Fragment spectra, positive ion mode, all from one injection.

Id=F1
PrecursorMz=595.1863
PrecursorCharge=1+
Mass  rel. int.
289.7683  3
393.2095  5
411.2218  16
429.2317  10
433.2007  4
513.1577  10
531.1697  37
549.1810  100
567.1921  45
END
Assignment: Neutral losses: CO to 567.1921, CH2O2 to 549.1810, CH2O2 + H2O to 531.1697. tR 399 s.

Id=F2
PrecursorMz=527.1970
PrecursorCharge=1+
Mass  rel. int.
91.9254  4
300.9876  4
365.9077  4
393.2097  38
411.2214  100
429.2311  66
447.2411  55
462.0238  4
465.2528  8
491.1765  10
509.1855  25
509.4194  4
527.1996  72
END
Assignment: Neutral losses: H2O to 509.1855, SO3 to 447.2411. Tentative formulas, best first: C26H31N4O6S+ (score 0.11, explains 75%). tR 397 s.

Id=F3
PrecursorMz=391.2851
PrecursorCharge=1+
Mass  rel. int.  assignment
81.0705  11  C6H9+
105.0704  10  C8H9+
107.0861  11  C8H11+
135.1171  15  C10H15+
147.1170  15  C11H15+
149.0235  49  C8H5O3+
159.1170  19  C12H15+
161.1328  11  C12H17+
199.1480  11  C15H19+
309.2578  13  C23H33+
319.2425  11  C24H31+
337.2527  24  C24H33O+
355.2635  100  C24H35O2+
373.2737  37  C24H37O3+
END
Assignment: Likely 12-Ketolithocholic acid, CC(CCC(=O)O)C1CCC2C3CCC4CC(O)CCC4(C)C3CC(=O)C12C or a close isomer (C24H38O4, [M+H]+). Class: Steroids and steroid derivatives. (p = 0.74). tR 400 s.
Chance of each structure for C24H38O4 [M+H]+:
12-Ketolithocholic acid, CC(CCC(=O)O)C1CCC2C3CCC4CC(O)CCC4(C)C3CC(=O)C12C, p=28%
3beta-Hydroxy-11-oxo-5beta-cholan-24-oic Acid, CC(CCC(=O)O)C1CCC2C3CCC4CC(O)CCC4(C)C3C(=O)CC12C, p=12%
3alpha,7beta-Dihydroxy-5beta-chol-22-en-24-oic Acid, CC(C=CC(=O)O)C1CCC2C3C(O)CC4CC(O)CCC4(C)C3CCC12C, p=6%
7beta-Hydroxy-12-oxo-5beta-cholan-24-oic Acid, CC(CCC(=O)O)C1CCC2C3C(O)CC4CCCCC4(C)C3CC(=O)C12C, p=5%
not listed, p=49%

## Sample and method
Source: Mus musculus
Mass spectrometer: Q Exactive
Preparation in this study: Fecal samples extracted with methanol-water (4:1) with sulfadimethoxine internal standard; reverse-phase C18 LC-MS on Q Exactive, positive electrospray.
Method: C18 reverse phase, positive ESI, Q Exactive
Extract: methanol-water (4:1)
Material: feces
Health: healthy
Treatment: iron-deficient diet
Time: day 75
Data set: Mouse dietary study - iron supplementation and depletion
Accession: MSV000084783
